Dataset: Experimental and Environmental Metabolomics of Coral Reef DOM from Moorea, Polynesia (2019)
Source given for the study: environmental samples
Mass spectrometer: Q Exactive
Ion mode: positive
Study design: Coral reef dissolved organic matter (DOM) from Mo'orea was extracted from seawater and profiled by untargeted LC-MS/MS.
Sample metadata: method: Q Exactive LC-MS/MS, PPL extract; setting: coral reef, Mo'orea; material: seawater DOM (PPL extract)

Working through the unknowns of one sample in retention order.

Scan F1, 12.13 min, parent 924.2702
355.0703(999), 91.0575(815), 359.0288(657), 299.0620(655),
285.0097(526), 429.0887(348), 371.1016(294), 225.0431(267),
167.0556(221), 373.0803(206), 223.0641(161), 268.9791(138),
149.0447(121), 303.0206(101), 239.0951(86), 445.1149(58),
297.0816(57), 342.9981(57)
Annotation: Likely siloxane background ion. (p = 0.95)

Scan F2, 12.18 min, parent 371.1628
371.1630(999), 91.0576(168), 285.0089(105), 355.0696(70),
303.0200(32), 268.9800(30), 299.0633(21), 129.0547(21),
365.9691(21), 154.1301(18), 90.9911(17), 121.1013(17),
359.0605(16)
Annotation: Likely siloxane background ion. (p = 0.95)

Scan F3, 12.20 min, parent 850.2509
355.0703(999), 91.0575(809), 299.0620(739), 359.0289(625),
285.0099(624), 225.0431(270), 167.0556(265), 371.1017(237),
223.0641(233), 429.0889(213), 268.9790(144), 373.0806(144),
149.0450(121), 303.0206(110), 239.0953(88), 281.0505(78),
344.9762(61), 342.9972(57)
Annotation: Likely siloxane background ion. (p = 0.95)

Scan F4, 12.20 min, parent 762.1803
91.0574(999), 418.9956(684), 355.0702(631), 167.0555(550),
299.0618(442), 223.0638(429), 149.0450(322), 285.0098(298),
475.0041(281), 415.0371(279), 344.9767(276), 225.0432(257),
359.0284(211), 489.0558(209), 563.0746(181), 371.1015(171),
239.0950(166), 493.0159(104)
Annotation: Likely siloxane background ion. (p = 0.95)

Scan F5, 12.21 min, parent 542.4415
87.0442(999) C4H7O2+, 247.2057(341) C17H27O+, 363.2539(319), 145.0651(261) C10H9O+,
131.0700(244) C6H11O3+, 135.0806(211) C9H11O+, 275.2004(191) C18H27O2+, 251.1281(176) C14H19O4+,
119.0857(155) C9H11+, 257.1899(135) C18H25O+, 121.0649(114) C8H9O+, 163.0750(108) C10H11O2+,
380.2811(99), 89.0600(94), 280.0191(68), 136.1125(66),
456.0879(63), 161.0969(62) C11H13O+
Annotation: Best ion formula, uncertain: C31H60NO6+. (p = 0.67)

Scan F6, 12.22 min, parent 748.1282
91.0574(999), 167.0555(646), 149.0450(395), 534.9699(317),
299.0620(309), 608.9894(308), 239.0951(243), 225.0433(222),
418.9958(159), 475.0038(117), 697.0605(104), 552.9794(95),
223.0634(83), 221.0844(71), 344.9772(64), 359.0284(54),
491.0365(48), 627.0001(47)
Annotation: Likely siloxane background ion. (p = 0.95)

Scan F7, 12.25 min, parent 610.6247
282.2793(999) C18H36NO+, 310.3101(872) C20H40NO+, 565.5673(390) C36H73N2O2+ (loss of C2H7N), 309.3268(302) C20H41N2+,
281.2957(226) C18H37N2+, 299.3054(220) C18H39N2O+, 327.3353(216), 91.0574(54),
282.3101(48), 281.2678(39), 239.0966(37), 371.0940(33),
312.1384(33), 404.8288(33), 544.1917(32), 117.8711(32)
Annotation: Best ion formula, uncertain: C38H80N3O2+. This ion alone may not settle the call. (p = 0.74)

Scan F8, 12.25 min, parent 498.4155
319.2270(999), 207.1017(623) C12H15O3+, 87.0442(558) C4H7O2+, 135.0804(414) C9H11O+,
147.0805(252) C10H11O+, 247.2061(225) C17H27O+, 121.0647(193) C8H9O+, 179.1065(146) C11H15O2+,
161.0964(115) C11H13O+, 138.1276(100), 336.2526(91), 189.0912(88) C12H13O2+,
165.0910(84) C10H13O2+, 163.0752(76) C10H11O2+, 119.0495(73) C8H7O+, 275.1999(71),
145.0648(68) C10H9O+, 156.1383(62) C9H18NO+
Annotation: Ion C29H56NO5+, likely [M+NH4]+ of C29H52O5; structure open. A better scan would help confirm this. (p = 0.84)
